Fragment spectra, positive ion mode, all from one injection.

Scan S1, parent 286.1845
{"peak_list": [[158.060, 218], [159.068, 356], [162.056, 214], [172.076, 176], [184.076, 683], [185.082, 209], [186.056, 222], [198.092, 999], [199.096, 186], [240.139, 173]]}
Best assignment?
Formula candidates: C18H24NO2+ (95% of fragment height). Top candidate: [M+H]+ of C18H23NO2. If C18H24NO2+: peaks explained: 240.139 C16H18NO+, 198.092 C13H12NO+, 186.056 C11H8NO2+, 184.076 C12H10NO+, 172.076 C11H10NO+, 162.056 C9H8NO2+, 158.060 C10H8NO+. Retention 28.5 min.

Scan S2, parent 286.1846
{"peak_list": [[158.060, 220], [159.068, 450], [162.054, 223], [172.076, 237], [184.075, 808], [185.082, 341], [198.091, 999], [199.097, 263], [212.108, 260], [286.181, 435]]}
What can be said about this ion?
Formula candidates: C18H24NO2+ (95% of fragment height). Retention 28.6 min.

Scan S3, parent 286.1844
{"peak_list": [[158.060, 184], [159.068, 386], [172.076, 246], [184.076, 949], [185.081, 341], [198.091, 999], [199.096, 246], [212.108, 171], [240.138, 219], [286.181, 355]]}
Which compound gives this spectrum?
Formula candidates: C18H24NO2+ (85% of fragment height). Retention 28.6 min.

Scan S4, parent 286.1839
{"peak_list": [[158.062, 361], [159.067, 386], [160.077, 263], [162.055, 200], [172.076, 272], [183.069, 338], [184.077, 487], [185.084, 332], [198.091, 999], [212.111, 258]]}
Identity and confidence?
Formula candidates: C18H24NO2+ (70% of fragment height). Retention 28.8 min.

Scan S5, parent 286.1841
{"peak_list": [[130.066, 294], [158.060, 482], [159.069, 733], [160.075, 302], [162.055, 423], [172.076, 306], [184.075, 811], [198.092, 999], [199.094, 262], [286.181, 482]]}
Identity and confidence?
Formula candidates: C18H24NO2+ (91% of fragment height). Retention 28.8 min.

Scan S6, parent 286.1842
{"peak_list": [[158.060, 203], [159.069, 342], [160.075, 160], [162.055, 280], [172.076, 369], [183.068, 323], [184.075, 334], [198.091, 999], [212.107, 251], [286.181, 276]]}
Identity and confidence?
Formula candidates: C18H24NO2+ (85% of fragment height). Retention 28.9 min.

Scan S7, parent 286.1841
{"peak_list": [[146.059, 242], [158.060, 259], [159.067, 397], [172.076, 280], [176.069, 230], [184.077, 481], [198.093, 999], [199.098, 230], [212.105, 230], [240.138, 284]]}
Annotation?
Formula candidates: C18H24NO2+ (87% of fragment height). Retention 28.9 min.

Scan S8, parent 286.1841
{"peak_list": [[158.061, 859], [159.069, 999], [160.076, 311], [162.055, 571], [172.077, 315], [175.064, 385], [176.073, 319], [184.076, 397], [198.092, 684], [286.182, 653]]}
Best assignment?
Formula candidates: C18H24NO2+ (88% of fragment height). Retention 29.2 min.

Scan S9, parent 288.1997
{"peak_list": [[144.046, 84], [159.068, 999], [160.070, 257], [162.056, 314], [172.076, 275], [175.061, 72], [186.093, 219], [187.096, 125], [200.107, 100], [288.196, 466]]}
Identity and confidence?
Composition C18H26NO2+; not identified further. This scan alone may not settle the call. (p = 0.92). Retention 29.8 min.
Peaks:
- 162.056 = C9H8NO2+
- 172.076 = C11H10NO+
- 186.093 = C12H12NO+
- 200.107 = C13H14NO+
- 288.196 = C18H26NO2+ precursor

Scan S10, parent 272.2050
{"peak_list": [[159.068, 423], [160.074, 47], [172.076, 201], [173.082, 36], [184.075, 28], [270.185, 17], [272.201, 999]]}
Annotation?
Tentatively 2-Nonylquinolin-4(1h)-One, CCCCCCCCCc1cc(=O)c2ccccc2[nH]1 (C18H25NO, [M+H]+). Likely class: Quinolines and derivatives. (p = 0.64). Retention 29.9 min.
Peaks:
- 172.076 = C11H10NO+
- 272.201 = C18H26NO+ precursor
Structure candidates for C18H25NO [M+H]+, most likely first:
- 2-Nonylquinolin-4(1h)-One, CCCCCCCCCc1cc(=O)c2ccccc2[nH]1, p=0.64
- 3-methyl-2-octyl-1H-quinolin-4-one, CCCCCCCCc1[nH]c2ccccc2c(=O)c1C, p=0.04
- something else, p=0.32

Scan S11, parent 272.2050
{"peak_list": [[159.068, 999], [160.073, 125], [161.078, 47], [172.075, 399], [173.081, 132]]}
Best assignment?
Tentatively 2-Nonylquinolin-4(1h)-One, CCCCCCCCCc1cc(=O)c2ccccc2[nH]1 (C18H25NO, [M+H]+). (p = 0.63). Retention 29.9 min.
Peaks:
- 172.075 = C11H10NO+
Structure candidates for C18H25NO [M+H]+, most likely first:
- 2-Nonylquinolin-4(1h)-One, CCCCCCCCCc1cc(=O)c2ccccc2[nH]1, p=0.63
- 3-methyl-2-octyl-1H-quinolin-4-one, CCCCCCCCc1[nH]c2ccccc2c(=O)c1C, p=0.04
- something else, p=0.33

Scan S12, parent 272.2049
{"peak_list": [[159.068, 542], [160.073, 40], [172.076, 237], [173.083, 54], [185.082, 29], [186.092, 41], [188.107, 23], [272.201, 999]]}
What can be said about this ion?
Tentatively 2-Nonylquinolin-4(1h)-One, CCCCCCCCCc1cc(=O)c2ccccc2[nH]1 (C18H25NO, [M+H]+). (p = 0.62). Retention 30.0 min.
Peaks:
- 172.076 = C11H10NO+
- 186.092 = C12H12NO+
- 188.107 = C12H14NO+
- 272.201 = C18H26NO+ precursor
Structure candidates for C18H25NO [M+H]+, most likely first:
- 2-Nonylquinolin-4(1h)-One, CCCCCCCCCc1cc(=O)c2ccccc2[nH]1, p=0.62
- 3-methyl-2-octyl-1H-quinolin-4-one, CCCCCCCCc1[nH]c2ccccc2c(=O)c1C, p=0.04
- something else, p=0.34

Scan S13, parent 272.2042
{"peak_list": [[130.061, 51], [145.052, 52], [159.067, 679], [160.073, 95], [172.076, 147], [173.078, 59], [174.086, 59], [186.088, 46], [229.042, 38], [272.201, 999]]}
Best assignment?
Tentatively 2-Nonylquinolin-4(1h)-One, CCCCCCCCCc1cc(=O)c2ccccc2[nH]1 (C18H25NO, [M+H]+). Likely class: Quinolines and derivatives. This scan alone may not settle the call. (p = 0.65). Retention 30.0 min.
Peaks:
- 172.076 = C11H10NO+
- 272.201 = C18H26NO+ precursor
Structure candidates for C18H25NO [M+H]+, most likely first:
- 2-Nonylquinolin-4(1h)-One, CCCCCCCCCc1cc(=O)c2ccccc2[nH]1, p=0.65
- something else, p=0.35

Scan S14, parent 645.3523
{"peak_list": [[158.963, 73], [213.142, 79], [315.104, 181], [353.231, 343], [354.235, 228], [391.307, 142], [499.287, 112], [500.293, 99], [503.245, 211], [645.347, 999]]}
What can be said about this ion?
Likely formula C30H54O13 ([M+Na]+, ion C30H54NaO13+). This scan alone may not settle the call. (p = 0.74). Retention 30.2 min.
Peaks:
- 391.307 = C21H43O6+
- 499.287 = C24H44NaO9+
- 645.347 = C30H54NaO13+ precursor
Structure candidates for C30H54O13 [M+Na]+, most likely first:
- CCCCCCCC(CC(=O)O)OC(=O)CC(CCCCC)OC1OC(C)C(O)C(O)C1OC1OC(C)C(O)C(O)C1O, p=0.28
- CCCCCCCC(CC(=O)OC(CCCCC)CC(=O)O)OC1OC(C)C(O)C(O)C1OC1OC(C)C(O)C(O)C1O, p=0.03
- something else, p=0.69

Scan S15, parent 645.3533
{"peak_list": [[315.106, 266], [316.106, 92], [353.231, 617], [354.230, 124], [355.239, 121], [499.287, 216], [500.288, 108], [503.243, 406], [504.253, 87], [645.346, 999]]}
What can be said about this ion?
Likely formula C30H54O13 ([M+Na]+, ion C30H54NaO13+). (p = 0.77). Retention 30.3 min.
Peaks:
- 499.287 = C24H44NaO9+
- 503.243 = C22H40NaO11+
- 645.346 = C30H54NaO13+ precursor
Structure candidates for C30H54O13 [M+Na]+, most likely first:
- CCCCCCCC(CC(=O)O)OC(=O)CC(CCCCC)OC1OC(C)C(O)C(O)C1OC1OC(C)C(O)C(O)C1O, p=0.39
- CCCCCCCC(CC(=O)OC(CCCCC)CC(=O)O)OC1OC(C)C(O)C(O)C1OC1OC(C)C(O)C(O)C1O, p=0.05
- something else, p=0.56

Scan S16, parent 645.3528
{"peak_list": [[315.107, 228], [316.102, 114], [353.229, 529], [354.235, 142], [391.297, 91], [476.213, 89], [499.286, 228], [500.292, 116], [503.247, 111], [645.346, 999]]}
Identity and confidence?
Likely formula C30H54O13 ([M+Na]+, ion C30H54NaO13+). (p = 0.75). Retention 30.4 min.
Peaks:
- 391.297 = C28H39O+
- 499.286 = C24H44NaO9+
- 645.346 = C30H54NaO13+ precursor
Structure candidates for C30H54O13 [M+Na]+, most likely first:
- CCCCCCCC(CC(=O)O)OC(=O)CC(CCCCC)OC1OC(C)C(O)C(O)C1OC1OC(C)C(O)C(O)C1O, p=0.39
- CCCCCCCC(CC(=O)OC(CCCCC)CC(=O)O)OC1OC(C)C(O)C(O)C1OC1OC(C)C(O)C(O)C1O, p=0.05
- something else, p=0.56

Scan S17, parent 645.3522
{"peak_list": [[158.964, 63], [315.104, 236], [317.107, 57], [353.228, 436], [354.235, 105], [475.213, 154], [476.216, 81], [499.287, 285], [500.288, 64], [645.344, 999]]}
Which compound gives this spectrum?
Likely formula C30H54O13 ([M+Na]+, ion C30H54NaO13+). (p = 0.78). Retention 30.4 min.
Peaks:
- 475.213 = C20H36NaO11+
- 499.287 = C24H44NaO9+
- 645.344 = C30H54NaO13+ precursor
Structure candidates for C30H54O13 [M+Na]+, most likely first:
- CCCCCCCC(CC(=O)O)OC(=O)CC(CCCCC)OC1OC(C)C(O)C(O)C1OC1OC(C)C(O)C(O)C1O, p=0.39
- CCCCCCCC(CC(=O)OC(CCCCC)CC(=O)O)OC1OC(C)C(O)C(O)C1OC1OC(C)C(O)C(O)C1O, p=0.05
- something else, p=0.56

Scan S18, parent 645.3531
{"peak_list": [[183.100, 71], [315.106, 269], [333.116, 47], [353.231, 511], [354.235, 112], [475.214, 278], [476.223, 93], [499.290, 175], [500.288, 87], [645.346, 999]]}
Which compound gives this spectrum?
Likely formula C30H54O13 ([M+Na]+, ion C30H54NaO13+). (p = 0.79). Retention 30.4 min.
Peaks:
- 183.100 = C8H16NaO3+
- 645.346 = C30H54NaO13+ precursor
Structure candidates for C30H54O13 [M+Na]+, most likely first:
- CCCCCCCC(CC(=O)O)OC(=O)CC(CCCCC)OC1OC(C)C(O)C(O)C1OC1OC(C)C(O)C(O)C1O, p=0.39
- CCCCCCCC(CC(=O)OC(CCCCC)CC(=O)O)OC1OC(C)C(O)C(O)C1OC1OC(C)C(O)C(O)C1O, p=0.05
- something else, p=0.56

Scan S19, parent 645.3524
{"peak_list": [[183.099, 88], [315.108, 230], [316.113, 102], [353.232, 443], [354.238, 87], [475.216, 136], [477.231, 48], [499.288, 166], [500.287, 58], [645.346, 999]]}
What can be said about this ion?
Likely formula C30H54O13 ([M+Na]+, ion C30H54NaO13+). (p = 0.78). Retention 30.5 min.
Peaks:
- 183.099 = C8H16NaO3+
- 499.288 = C24H44NaO9+
- 645.346 = C30H54NaO13+ precursor
Structure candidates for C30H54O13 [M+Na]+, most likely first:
- CCCCCCCC(CC(=O)O)OC(=O)CC(CCCCC)OC1OC(C)C(O)C(O)C1OC1OC(C)C(O)C(O)C1O, p=0.39
- CCCCCCCC(CC(=O)OC(CCCCC)CC(=O)O)OC1OC(C)C(O)C(O)C1OC1OC(C)C(O)C(O)C1O, p=0.05
- something else, p=0.56

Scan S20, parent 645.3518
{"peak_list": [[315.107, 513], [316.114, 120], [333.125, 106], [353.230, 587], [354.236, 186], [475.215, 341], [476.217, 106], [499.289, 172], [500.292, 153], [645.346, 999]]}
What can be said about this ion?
Likely formula C30H54O13 ([M+Na]+, ion C30H54NaO13+). This scan alone may not settle the call. (p = 0.75). Retention 30.5 min.
Peaks:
- 499.289 = C24H44NaO9+
- 645.346 = C30H54NaO13+ precursor
Structure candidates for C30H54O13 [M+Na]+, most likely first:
- CCCCCCCC(CC(=O)O)OC(=O)CC(CCCCC)OC1OC(C)C(O)C(O)C1OC1OC(C)C(O)C(O)C1O, p=0.28
- CCCCCCCC(CC(=O)OC(CCCCC)CC(=O)O)OC1OC(C)C(O)C(O)C1OC1OC(C)C(O)C(O)C1O, p=0.03
- something else, p=0.69

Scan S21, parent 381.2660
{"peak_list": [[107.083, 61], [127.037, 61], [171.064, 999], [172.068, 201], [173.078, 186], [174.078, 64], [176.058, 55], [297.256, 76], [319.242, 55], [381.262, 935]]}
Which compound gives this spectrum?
Best ion formula, uncertain: C20H38NaO5+. (p = 0.67). Retention 31.0 min.
Peaks:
- 127.037 = C4H8NaO3+
- 173.078 = C6H14NaO4+
- 381.262 = C20H38NaO5+ precursor

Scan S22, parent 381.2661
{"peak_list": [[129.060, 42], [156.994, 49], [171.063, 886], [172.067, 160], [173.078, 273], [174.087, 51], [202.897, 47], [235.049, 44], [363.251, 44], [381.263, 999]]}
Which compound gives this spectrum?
Best ion formula, uncertain: C20H38NaO5+. (p = 0.67). Retention 31.1 min.
Peaks:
- 171.063 = C6H12NaO4+
- 173.078 = C6H14NaO4+
- 363.251 = C20H36NaO4+
- 381.263 = C20H38NaO5+ precursor

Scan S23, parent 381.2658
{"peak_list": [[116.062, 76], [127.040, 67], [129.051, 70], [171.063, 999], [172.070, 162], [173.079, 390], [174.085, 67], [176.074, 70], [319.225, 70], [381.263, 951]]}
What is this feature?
Best ion formula, uncertain: C20H38NaO5+. (p = 0.67). Retention 31.1 min.
Peaks:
- 127.040 = C6H7O3+
- 129.051 = C4H10NaO3+
- 171.063 = C6H12NaO4+
- 381.263 = C20H38NaO5+ precursor

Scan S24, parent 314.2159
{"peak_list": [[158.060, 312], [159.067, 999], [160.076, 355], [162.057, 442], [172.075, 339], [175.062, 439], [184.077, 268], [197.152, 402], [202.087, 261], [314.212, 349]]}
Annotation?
Likely formula C20H27NO2 ([M+H]+, ion C20H28NO2+). (p = 0.87). Retention 31.4 min.
Peaks:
- 158.060 = C10H8NO+
- 160.076 = C10H10NO+
- 172.075 = C11H10NO+
- 184.077 = C12H10NO+
- 197.152 = C12H21O2+
- 202.087 = C12H12NO2+
- 314.212 = C20H28NO2+ precursor
Structure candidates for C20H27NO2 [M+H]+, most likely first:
- 2-((Z)-undec-4'-enyl)-4-hydroxyquinoline N-oxide, CCCCCCC=CCCCc1cc(O)c2ccccc2[n+]1[O-], p=0.30
- something else, p=0.70

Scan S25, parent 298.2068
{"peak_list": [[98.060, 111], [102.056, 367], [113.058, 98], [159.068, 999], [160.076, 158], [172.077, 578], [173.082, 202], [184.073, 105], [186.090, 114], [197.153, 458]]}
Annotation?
Not annotated. Retention 31.4 min.

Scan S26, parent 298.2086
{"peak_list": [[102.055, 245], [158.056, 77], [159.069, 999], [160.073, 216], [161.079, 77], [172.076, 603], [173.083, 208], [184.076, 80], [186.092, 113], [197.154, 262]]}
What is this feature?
No confident match or formula. Retention 31.4 min.

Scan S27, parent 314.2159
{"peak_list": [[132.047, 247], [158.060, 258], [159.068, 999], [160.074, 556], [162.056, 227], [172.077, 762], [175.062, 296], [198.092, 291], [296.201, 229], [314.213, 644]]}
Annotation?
Likely formula C20H27NO2 ([M+H]+, ion C20H28NO2+). (p = 0.90). Retention 31.4 min.
Peaks:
- 158.060 = C10H8NO+
- 160.074 = C10H10NO+
- 162.056 = C9H8NO2+
- 172.077 = C11H10NO+
- 198.092 = C13H12NO+
- 296.201 = C20H26NO+
- 314.213 = C20H28NO2+ precursor
Structure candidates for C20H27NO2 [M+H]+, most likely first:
- 2-((Z)-undec-4'-enyl)-4-hydroxyquinoline N-oxide, CCCCCCC=CCCCc1cc(O)c2ccccc2[n+]1[O-], p=0.30
- something else, p=0.70

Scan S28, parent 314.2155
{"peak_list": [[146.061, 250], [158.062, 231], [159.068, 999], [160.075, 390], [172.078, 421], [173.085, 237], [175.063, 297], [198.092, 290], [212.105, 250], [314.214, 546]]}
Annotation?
Likely formula C20H27NO2 ([M+H]+, ion C20H28NO2+). (p = 0.89). Retention 31.5 min.
Peaks:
- 146.061 = C9H8NO+
- 158.062 = C10H8NO+
- 160.075 = C10H10NO+
- 198.092 = C13H12NO+
- 314.214 = C20H28NO2+ precursor
Structure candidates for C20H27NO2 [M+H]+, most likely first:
- 2-((Z)-undec-4'-enyl)-4-hydroxyquinoline N-oxide, CCCCCCC=CCCCc1cc(O)c2ccccc2[n+]1[O-], p=0.30
- something else, p=0.70

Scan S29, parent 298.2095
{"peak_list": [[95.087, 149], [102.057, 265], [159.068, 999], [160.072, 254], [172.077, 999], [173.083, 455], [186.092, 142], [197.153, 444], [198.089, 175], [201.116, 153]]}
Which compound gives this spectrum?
No confident match or formula. Retention 31.5 min.

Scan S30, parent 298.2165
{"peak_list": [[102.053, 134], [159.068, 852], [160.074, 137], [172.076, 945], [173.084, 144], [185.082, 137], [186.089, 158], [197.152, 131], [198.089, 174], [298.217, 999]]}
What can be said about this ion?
Likely formula C20H27NO ([M+H]+, ion C20H28NO+). This scan alone may not settle the call. (p = 0.73). Retention 31.9 min.
Peaks:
- 172.076 = C11H10NO+
- 298.217 = C20H28NO+ precursor
Structure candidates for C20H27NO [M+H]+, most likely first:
- 2-undec-3-enyl-1H-quinolin-4-one, CCCCCCCC=CCCc1cc(=O)c2ccccc2[nH]1, p=0.11
- 3-ethyl-2-non-2-enyl-1H-quinolin-4-one, CCCCCCC=CCc1[nH]c2ccccc2c(=O)c1CC, p=0.05
- 2-[(Z)-undec-4-enyl]-1H-quinolin-4-one, CCCCCCC=CCCCc1cc(=O)c2ccccc2[nH]1, p=0.04
- something else, p=0.80

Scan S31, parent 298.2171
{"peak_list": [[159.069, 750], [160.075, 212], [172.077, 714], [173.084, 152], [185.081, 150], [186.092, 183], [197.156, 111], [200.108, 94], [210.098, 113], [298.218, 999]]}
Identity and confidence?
[M+H]+ of C20H27NO; a weak lead is CCCCCCCCC=CCc1cc(=O)c2ccccc2[nH]1 or something close to it. (p = 0.51). Retention 31.9 min.
Peaks:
- 172.077 = C11H10NO+
- 186.092 = C12H12NO+
- 200.108 = C13H14NO+
- 298.218 = C20H28NO+ precursor
Structure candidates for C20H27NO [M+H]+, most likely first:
- CCCCCCCCC=CCc1cc(=O)c2ccccc2[nH]1, p=0.51
- 2-[(E)-dec-1-enyl]-1-methylquinolin-4-one, CCCCCCCCC=Cc1cc(=O)c2ccccc2n1C, p=0.06
- 2-octyl-1-prop-1-enylquinolin-4-one, CC=Cn1c(CCCCCCCC)cc(=O)c2ccccc21, p=0.04
- something else, p=0.39

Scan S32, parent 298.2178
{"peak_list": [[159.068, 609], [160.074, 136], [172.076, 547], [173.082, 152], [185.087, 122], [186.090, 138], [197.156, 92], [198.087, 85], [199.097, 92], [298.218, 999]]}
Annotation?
[M+H]+ of C20H27NO; a weak lead is CCCCCCCCC=CCc1cc(=O)c2ccccc2[nH]1 or something close to it. (p = 0.51). Retention 32.0 min.
Peaks:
- 172.076 = C11H10NO+
- 186.090 = C12H12NO+
- 298.218 = C20H28NO+ precursor
Structure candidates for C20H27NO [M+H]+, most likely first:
- CCCCCCCCC=CCc1cc(=O)c2ccccc2[nH]1, p=0.51
- 2-[(E)-dec-1-enyl]-1-methylquinolin-4-one, CCCCCCCCC=Cc1cc(=O)c2ccccc2n1C, p=0.06
- 2-octyl-1-prop-1-enylquinolin-4-one, CC=Cn1c(CCCCCCCC)cc(=O)c2ccccc21, p=0.04
- something else, p=0.39

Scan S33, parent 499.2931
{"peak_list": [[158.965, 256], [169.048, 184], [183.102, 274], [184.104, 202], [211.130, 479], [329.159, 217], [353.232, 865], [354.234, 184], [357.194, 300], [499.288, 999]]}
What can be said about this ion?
[M+Na]+ of C24H44O9; a weak lead is CCCCCCCC(CC(=O)O)OC(=O)CC(CCCCC)OC1OC(C)C(O)C(O)C1O or something close to it. (p = 0.52). Retention 33.2 min.
Peaks:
- 169.048 = C6H10NaO4+
- 183.102 = C10H15O3+
- 211.130 = C10H20NaO3+
- 357.194 = C18H29O7+
- 499.288 = C24H44NaO9+ precursor
Structure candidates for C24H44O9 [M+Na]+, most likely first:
- CCCCCCCC(CC(=O)O)OC(=O)CC(CCCCC)OC1OC(C)C(O)C(O)C1O, p=0.14
- CCCCCCCC(CC(=O)OC(CCCCC)CC(=O)O)OC1OC(C)C(O)C(O)C1O (in silico), p=0.05
- something else, p=0.81

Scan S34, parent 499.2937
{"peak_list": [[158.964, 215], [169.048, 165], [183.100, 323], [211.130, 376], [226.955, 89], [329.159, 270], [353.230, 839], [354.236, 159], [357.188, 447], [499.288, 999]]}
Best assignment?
[M+Na]+ of C24H44O9; a weak lead is CCCCCCCC(CC(=O)O)OC(=O)CC(CCCCC)OC1OC(C)C(O)C(O)C1O or something close to it. (p = 0.52). Retention 33.2 min.
Peaks:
- 169.048 = C6H10NaO4+
- 211.130 = C10H20NaO3+
- 353.230 = C18H34NaO5+
- 499.288 = C24H44NaO9+ precursor
Structure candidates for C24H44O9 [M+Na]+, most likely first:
- CCCCCCCC(CC(=O)O)OC(=O)CC(CCCCC)OC1OC(C)C(O)C(O)C1O, p=0.14
- CCCCCCCC(CC(=O)OC(CCCCC)CC(=O)O)OC1OC(C)C(O)C(O)C1O (in silico), p=0.05
- something else, p=0.81

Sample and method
Species: Pseudomonas aeruginosa
MS platform: maXis
Preparation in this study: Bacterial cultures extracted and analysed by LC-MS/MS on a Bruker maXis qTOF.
Genotype: phzF2 transposon insertion mutant
Strain: PAO1 phzF2 transposon mutant
Data set: Paeruginosa PAO1 - PhzF2 metabolomics
Repository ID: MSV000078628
